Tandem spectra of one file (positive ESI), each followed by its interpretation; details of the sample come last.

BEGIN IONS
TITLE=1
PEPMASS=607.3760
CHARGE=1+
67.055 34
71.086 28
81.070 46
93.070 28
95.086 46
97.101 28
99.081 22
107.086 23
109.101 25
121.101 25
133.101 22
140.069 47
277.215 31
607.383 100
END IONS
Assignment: Small ions: 109.101 C8H13+, 107.086 C8H11+, 99.081 C6H11O+, 97.101 C7H13+, 95.086 C7H11+, 93.070 C7H9+, 81.070 C6H9+, 71.086 C5H11+, 67.055 C5H7+. No confident formula. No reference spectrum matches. Eluted at 5.1 min.

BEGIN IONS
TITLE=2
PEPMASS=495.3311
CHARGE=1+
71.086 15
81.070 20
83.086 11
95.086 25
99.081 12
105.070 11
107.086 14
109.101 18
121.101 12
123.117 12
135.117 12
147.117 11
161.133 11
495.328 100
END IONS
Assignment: Small ions: 161.133 C12H17+, 147.117 C11H15+, 135.117 C10H15+, 123.117 C9H15+, 109.101 C8H13+, 107.086 C8H11+, 105.070 C8H9+, 99.081 C6H11O+, 95.086 C7H11+, 83.086 C6H11+, 81.070 C6H9+, 71.086 C5H11+. No confident formula. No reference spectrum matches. Eluted at 5.1 min.

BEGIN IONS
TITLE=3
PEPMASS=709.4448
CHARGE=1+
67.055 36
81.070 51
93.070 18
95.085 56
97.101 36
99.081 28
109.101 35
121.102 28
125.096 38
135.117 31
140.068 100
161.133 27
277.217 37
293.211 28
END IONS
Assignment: Small ions: 161.133 C12H17+, 135.117 C10H15+, 125.096 C8H13O+, 109.101 C8H13+, 99.081 C6H11O+, 97.101 C7H13+, 95.085 C7H11+, 93.070 C7H9+, 81.070 C6H9+, 67.055 C5H7+. No confident formula. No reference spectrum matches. Eluted at 5.1 min.

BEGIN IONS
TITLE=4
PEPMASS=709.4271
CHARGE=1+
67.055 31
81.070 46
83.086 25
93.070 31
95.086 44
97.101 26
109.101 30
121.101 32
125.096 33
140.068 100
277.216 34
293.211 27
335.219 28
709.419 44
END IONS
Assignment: Small ions: 125.096 C8H13O+, 109.101 C8H13+, 97.101 C7H13+, 95.086 C7H11+, 93.070 C7H9+, 83.086 C6H11+, 81.070 C6H9+, 67.055 C5H7+. No confident formula. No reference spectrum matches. Eluted at 5.1 min.

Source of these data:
Sample origin: Mus musculus
Acquired on: Q Exactive
Preparation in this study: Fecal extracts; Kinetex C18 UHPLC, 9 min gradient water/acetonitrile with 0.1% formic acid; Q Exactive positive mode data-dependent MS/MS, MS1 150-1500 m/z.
Method: C18 UHPLC, Q Exactive, positive mode
Material: feces
Strain: C57BL/6N
Study: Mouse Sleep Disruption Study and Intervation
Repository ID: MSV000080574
